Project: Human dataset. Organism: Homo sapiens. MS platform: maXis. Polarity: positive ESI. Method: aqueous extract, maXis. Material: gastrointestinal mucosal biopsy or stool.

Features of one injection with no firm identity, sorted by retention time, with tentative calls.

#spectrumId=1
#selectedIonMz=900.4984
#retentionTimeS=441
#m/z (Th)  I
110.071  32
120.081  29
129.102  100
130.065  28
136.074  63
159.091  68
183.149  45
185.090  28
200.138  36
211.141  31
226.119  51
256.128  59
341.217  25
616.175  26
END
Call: Fragments with one fitting formula: 130.065 C9H8N+. Often a marker: 130.065 (indole methylene); isomers are possible. No formula scored well. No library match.

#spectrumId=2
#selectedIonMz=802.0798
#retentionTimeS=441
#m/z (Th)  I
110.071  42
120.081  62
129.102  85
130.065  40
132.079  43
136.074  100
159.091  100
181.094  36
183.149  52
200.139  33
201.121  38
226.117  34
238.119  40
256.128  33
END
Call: Fragments with one fitting formula: 130.065 C9H8N+. Often a marker: 130.065 (indole methylene); isomers are possible. No formula scored well. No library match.

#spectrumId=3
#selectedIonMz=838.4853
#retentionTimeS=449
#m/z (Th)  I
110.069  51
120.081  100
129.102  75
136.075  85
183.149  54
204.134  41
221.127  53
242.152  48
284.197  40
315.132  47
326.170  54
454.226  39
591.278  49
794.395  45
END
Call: No formula scored well. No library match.
